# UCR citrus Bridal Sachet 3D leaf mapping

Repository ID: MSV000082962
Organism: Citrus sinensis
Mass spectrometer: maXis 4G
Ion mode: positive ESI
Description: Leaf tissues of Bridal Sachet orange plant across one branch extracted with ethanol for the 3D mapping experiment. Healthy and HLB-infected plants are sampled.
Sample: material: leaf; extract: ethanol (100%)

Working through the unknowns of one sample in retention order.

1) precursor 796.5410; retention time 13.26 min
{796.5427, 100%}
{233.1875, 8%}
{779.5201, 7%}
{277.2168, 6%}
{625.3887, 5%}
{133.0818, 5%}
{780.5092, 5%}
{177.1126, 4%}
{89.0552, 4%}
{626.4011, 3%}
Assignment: Tentative composition C40H78NO14+.

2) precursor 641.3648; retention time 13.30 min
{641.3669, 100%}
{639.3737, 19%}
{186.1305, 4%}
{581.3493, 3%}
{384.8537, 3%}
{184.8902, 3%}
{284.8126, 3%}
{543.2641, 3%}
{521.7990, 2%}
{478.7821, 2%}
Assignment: Composition C32H58KO10+; not identified further. This ion alone may not settle the call.

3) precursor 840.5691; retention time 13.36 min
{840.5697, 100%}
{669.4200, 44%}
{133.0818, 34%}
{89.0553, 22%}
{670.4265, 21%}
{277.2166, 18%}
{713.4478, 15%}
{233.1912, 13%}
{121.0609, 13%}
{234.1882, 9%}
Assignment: Composition C42H82NO15+; not identified further. This scan alone may not settle the call.

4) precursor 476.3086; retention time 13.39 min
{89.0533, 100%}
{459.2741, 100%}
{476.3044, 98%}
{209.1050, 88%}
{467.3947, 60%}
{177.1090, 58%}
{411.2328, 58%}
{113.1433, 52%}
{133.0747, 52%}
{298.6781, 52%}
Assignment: Tentative composition C20H46NO11+. This scan alone may not settle the call. Some main peaks are unassigned, so the spectrum may be mixed.

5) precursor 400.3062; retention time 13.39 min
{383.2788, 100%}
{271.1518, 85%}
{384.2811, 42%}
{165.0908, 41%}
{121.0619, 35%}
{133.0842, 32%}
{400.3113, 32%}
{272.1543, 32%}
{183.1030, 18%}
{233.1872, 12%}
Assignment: Tentatively Triton X-45(n=4), CC(C)(C)CC(C)(C)c1ccc(OCCOCCOCCOCCO)cc1 (C22H38O5, [M+NH4]+). Class: Benzene and substituted derivatives. This scan alone may not settle the call. (p = 0.52).
Fragment ions: m/z 383.2788 C22H39O5+ (loss of NH3); m/z 271.1518 C14H23O5+ (loss of C8H19N)
Candidates for C22H38O5 [M+NH4]+, with the chance of each: 0.52 Triton X-45(n=4), CC(C)(C)CC(C)(C)c1ccc(OCCOCCOCCOCCO)cc1; 0.48 other

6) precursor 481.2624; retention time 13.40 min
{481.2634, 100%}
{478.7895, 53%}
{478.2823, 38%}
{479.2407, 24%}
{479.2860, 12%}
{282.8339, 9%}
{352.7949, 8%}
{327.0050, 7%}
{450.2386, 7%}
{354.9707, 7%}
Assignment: Tentative composition C20H42NaO11+. This ion alone may not settle the call. Some main peaks are unassigned, so the spectrum may be mixed.

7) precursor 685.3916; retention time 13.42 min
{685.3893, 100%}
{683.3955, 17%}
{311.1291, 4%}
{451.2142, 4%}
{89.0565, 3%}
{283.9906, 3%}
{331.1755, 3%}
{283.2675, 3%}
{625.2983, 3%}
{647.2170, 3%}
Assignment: Composition C34H62KO11+; not identified further. This ion alone may not settle the call.

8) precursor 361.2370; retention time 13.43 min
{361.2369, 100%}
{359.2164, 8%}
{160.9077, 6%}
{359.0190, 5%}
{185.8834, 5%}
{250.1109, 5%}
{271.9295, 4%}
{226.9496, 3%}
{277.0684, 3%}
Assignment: Composition C20H34NaO4+; not identified further. This ion alone may not settle the call.

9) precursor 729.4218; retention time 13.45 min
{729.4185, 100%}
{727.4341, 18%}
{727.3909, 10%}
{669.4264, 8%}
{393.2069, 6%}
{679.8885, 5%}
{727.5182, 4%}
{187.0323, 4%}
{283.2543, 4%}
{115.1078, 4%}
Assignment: Composition C36H66KO12+; not identified further. This ion alone may not settle the call.

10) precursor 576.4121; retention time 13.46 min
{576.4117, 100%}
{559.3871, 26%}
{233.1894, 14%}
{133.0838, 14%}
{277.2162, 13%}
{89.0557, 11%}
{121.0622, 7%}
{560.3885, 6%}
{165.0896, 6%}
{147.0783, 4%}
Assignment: Likely Anapoe-X-114, CC(C)(C)CC(C)(C)c1ccc(OCCOCCOCCOCCOCCOCCOCCOCCO)cc1 (C30H54O9, [M+NH4]+). Class: Benzene and substituted derivatives. (p = 0.75).
Fragment ions: m/z 576.4117 precursor; m/z 559.3871 C30H55O9+ (loss of NH3); m/z 277.2162 C18H29O2+ (*CCOCCOc1ccc(C(C)(C)CC(C)(C)C)cc1)
Candidates for C30H54O9 [M+NH4]+, with the chance of each: 0.75 Anapoe-X-114, CC(C)(C)CC(C)(C)c1ccc(OCCOCCOCCOCCOCCOCCOCCOCCO)cc1; 0.04 CCCCCCCCc1ccc(OCCOCCOCCOCCOCCOCCOCCOCCO)cc1; 0.21 other

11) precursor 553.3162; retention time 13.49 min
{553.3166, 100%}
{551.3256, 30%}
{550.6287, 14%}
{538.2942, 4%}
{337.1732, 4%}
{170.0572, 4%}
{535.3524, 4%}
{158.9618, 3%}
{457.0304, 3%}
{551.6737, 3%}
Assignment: Tentative composition C28H50KO8+. This ion alone may not settle the call.

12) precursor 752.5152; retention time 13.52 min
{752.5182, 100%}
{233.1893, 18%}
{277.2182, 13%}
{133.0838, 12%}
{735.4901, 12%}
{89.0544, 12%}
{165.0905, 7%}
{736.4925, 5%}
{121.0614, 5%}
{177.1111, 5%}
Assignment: Likely formula C38H70O13 ([M+NH4]+, ion C38H74NO13+). This scan alone may not settle the call. (p = 0.87).
Fragment ions: m/z 752.5182 precursor; m/z 735.4901 C38H71O13+ (loss of NH3)
Candidates for C38H70O13 [M+NH4]+, with the chance of each: 0.25 CC(C)(C)CC(C)(C)c1ccc(OCCOCCOCCOCCOCCOCCOCCOCCOCCOCCOCCOCCO)cc1; 0.09 CCCCCCCCc1ccc(OCCOCCOCCOCCOCCOCCOCCOCCOCCOCCOCCOCCO)cc1; 0.66 other

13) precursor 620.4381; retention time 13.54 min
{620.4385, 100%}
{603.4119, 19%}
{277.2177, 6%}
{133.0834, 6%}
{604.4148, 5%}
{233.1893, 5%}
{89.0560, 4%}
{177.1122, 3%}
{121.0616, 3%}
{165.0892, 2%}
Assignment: Tentatively Igepal CA, CC(C)(C)CC(C)(C)c1ccc(OCCOCCOCCOCCOCCOCCOCCOCCOCCO)cc1 (C32H58O10, [M+NH4]+). Class: Benzene and substituted derivatives. (p = 0.60).
Fragment ions: m/z 620.4385 precursor; m/z 603.4119 C32H59O10+ (loss of NH3); m/z 277.2177 C18H29O2+
Candidates for C32H58O10 [M+NH4]+, with the chance of each: 0.60 Igepal CA, CC(C)(C)CC(C)(C)c1ccc(OCCOCCOCCOCCOCCOCCOCCOCCOCCO)cc1; 0.13 CCCCCCCCc1ccc(OCCOCCOCCOCCOCCOCCOCCOCCOCCO)cc1; 0.27 other

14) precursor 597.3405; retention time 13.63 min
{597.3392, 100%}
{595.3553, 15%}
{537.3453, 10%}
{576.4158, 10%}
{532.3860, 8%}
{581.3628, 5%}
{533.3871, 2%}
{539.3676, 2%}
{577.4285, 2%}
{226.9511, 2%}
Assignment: Composition C30H54KO9+; not identified further. This ion alone may not settle the call.

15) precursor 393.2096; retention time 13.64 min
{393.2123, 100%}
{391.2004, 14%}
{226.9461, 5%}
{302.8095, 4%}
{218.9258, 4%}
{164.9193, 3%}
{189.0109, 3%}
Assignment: Tentative composition C16H34NaO9+. This ion alone may not settle the call.

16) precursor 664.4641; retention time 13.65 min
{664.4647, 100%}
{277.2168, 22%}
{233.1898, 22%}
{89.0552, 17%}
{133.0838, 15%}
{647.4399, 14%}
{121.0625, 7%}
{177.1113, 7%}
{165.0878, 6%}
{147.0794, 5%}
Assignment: Tentatively Oxtoxynol-10, CC(C)(C)CC(C)(C)c1ccc(OCCOCCOCCOCCOCCOCCOCCOCCOCCOCCO)cc1 (C34H62O11, [M+NH4]+). Class: Benzene and substituted derivatives. (p = 0.58).
Fragment ions: m/z 664.4647 precursor; m/z 647.4399 C34H63O11+ (loss of NH3); m/z 277.2168 C18H29O2+; m/z 147.0794 C10H11O+
Candidates for C34H62O11 [M+NH4]+, with the chance of each: 0.58 Oxtoxynol-10, CC(C)(C)CC(C)(C)c1ccc(OCCOCCOCCOCCOCCOCCOCCOCCOCCOCCO)cc1; 0.10 CCCCCCCCc1ccc(OCCOCCOCCOCCOCCOCCOCCOCCOCCOCCO)cc1; 0.04 CCCCCC(C)(C)c1ccc(OCCOCCOCCOCCOCCOCCOCCOCCOCCOCCO)cc1; 0.28 other

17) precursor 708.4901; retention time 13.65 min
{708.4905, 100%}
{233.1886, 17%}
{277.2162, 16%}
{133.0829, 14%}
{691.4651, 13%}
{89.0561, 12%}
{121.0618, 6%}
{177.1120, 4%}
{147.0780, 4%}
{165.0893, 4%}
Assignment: Tentatively Octoxynol-11, CC(C)(C)CC(C)(C)c1ccc(OCCOCCOCCOCCOCCOCCOCCOCCOCCOCCOCCO)cc1 (C36H66O12, [M+NH4]+). (p = 0.50).
Fragment ions: m/z 708.4905 precursor; m/z 691.4651 C36H67O12+ (loss of NH3); m/z 277.2162 C18H29O2+
Candidates for C36H66O12 [M+NH4]+, with the chance of each: 0.50 Octoxynol-11, CC(C)(C)CC(C)(C)c1ccc(OCCOCCOCCOCCOCCOCCOCCOCCOCCOCCOCCO)cc1; 0.11 CCCCCCCCc1ccc(OCCOCCOCCOCCOCCOCCOCCOCCOCCOCCOCCO)cc1; 0.39 other

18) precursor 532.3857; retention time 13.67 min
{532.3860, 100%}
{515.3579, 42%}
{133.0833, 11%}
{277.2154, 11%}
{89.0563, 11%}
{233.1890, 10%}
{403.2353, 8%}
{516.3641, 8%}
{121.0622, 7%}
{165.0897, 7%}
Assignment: Likely CC(C)(C)CC(C)(C)c1ccc(OCCOCCOCCOCCOCCOCCOCCO)cc1 (C28H50O8, [M+NH4]+). Class: Benzene and substituted derivatives. (p = 0.76).
Fragment ions: m/z 532.3860 precursor; m/z 515.3579 C28H51O8+ (loss of NH3); m/z 277.2154 C18H29O2+ (*CCOCCOc1ccc(C(C)(C)CC(C)(C)C)cc1)
Candidates for C28H50O8 [M+NH4]+, with the chance of each: 0.76 CC(C)(C)CC(C)(C)c1ccc(OCCOCCOCCOCCOCCOCCOCCO)cc1; 0.04 CCCCCC(C)(C)c1ccc(OCCOCCOCCOCCOCCOCCOCCO)cc1; 0.20 other

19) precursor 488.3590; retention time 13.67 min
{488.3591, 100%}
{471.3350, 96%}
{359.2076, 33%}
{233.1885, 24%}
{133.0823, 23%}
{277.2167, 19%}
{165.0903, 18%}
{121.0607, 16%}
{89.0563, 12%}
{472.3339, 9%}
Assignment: Composition C26H50NO7+; not identified further. This scan alone may not settle the call.

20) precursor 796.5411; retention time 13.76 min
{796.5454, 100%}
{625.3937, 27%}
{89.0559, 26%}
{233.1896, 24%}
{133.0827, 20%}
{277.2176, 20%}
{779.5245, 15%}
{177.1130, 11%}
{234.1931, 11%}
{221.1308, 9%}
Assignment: Composition C40H78NO14+; not identified further. This scan alone may not settle the call.

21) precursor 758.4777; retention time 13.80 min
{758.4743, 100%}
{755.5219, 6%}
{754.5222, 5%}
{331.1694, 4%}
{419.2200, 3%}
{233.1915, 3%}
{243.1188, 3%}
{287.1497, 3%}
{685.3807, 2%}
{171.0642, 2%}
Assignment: Composition C32H72NO18+; not identified further. This ion alone may not settle the call.

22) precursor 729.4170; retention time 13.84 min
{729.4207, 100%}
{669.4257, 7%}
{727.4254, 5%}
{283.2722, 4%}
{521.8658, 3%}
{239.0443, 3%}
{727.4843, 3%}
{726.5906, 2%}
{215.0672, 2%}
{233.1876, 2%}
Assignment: Composition C36H66KO12+; not identified further. This ion alone may not settle the call.

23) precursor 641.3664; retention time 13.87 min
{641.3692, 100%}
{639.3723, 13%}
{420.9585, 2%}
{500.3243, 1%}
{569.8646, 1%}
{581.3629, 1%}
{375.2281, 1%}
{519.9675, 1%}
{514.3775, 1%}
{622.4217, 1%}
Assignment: Composition C32H58KO10+; not identified further. This ion alone may not settle the call.

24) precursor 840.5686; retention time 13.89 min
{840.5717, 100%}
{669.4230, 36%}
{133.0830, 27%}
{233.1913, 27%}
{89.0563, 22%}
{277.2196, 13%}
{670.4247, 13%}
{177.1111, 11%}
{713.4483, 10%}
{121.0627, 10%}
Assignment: Composition C42H82NO15+; not identified further. This scan alone may not settle the call. (p = 0.91)

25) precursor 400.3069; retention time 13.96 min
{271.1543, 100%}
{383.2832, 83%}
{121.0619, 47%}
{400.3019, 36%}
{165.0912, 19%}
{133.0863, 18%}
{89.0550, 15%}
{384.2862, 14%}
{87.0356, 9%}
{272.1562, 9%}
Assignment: Composition C22H42NO5+; not identified further. This scan alone may not settle the call.

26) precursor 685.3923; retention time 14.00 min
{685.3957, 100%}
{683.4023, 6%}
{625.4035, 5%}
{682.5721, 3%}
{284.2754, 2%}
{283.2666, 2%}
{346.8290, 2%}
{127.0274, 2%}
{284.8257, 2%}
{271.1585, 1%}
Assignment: Composition C34H62KO11+; not identified further. This ion alone may not settle the call.

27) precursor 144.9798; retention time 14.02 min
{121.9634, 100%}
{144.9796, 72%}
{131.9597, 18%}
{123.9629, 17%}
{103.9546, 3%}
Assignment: Likely inorganic or metal-containing ion. (p = 0.80)

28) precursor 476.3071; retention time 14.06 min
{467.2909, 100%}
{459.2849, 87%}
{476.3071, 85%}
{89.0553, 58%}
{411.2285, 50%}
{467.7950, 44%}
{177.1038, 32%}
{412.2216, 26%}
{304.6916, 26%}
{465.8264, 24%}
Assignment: Tentative composition C20H46NO11+. This scan alone may not settle the call. Some main peaks are unassigned, so the spectrum may be mixed.

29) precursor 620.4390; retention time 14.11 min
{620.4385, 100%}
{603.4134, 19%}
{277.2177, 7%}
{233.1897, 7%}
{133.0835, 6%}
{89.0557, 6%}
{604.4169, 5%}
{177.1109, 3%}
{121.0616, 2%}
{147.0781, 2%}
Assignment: Tentatively Igepal CA, CC(C)(C)CC(C)(C)c1ccc(OCCOCCOCCOCCOCCOCCOCCOCCOCCO)cc1 (C32H58O10, [M+NH4]+). Class: Benzene and substituted derivatives. (p = 0.60).
Fragment ions: m/z 620.4385 precursor; m/z 603.4134 C32H59O10+ (loss of NH3); m/z 277.2177 C18H29O2+
Candidates for C32H58O10 [M+NH4]+, with the chance of each: 0.60 Igepal CA, CC(C)(C)CC(C)(C)c1ccc(OCCOCCOCCOCCOCCOCCOCCOCCOCCO)cc1; 0.13 CCCCCCCCc1ccc(OCCOCCOCCOCCOCCOCCOCCOCCOCCO)cc1; 0.27 other

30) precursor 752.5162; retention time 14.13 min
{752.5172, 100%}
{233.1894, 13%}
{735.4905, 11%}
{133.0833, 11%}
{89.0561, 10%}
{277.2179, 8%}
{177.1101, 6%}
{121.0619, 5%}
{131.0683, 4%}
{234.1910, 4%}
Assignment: Tentative composition C38H74NO13+. (p = 0.63).
Fragment ions: m/z 752.5172 precursor; m/z 735.4905 C38H71O13+ (loss of NH3); m/z 277.2179 C18H29O2+; m/z 131.0683 C6H11O3+

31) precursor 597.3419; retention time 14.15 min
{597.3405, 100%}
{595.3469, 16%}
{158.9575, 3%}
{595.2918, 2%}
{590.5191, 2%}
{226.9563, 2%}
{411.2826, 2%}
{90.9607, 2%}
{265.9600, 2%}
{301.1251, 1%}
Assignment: Composition C30H54KO9+; not identified further. This ion alone may not settle the call.

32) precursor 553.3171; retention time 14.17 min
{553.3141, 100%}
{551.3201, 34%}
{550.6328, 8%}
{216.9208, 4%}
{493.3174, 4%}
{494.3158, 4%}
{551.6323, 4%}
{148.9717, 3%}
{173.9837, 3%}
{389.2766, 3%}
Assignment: Tentative composition C28H50KO8+. This ion alone may not settle the call.

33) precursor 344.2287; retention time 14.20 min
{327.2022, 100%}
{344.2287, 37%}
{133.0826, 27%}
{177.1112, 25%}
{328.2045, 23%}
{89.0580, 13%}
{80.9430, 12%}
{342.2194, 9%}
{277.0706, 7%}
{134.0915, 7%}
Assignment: Likely heptaethylene glycol, OCCOCCOCCOCCOCCOCCOCCO (C14H30O8, [M+NH4]+). This scan alone may not settle the call. (p = 0.89).
Fragment ions: m/z 344.2287 precursor; m/z 327.2022 C14H31O8+ (loss of NH3); m/z 89.0580 C4H9O2+ (*CCOCCO)
Candidates for C14H30O8 [M+NH4]+, with the chance of each: 0.89 heptaethylene glycol, OCCOCCOCCOCCOCCOCCOCCO; 0.11 other

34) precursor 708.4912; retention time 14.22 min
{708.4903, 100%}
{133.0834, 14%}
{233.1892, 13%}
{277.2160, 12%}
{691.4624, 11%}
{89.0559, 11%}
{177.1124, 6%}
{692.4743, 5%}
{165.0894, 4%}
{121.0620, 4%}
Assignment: Composition C36H70NO12+; not identified further. (p = 0.98).
Fragment ions: m/z 708.4903 precursor; m/z 691.4624 C36H67O12+ (loss of NH3); m/z 277.2160 C18H29O2+
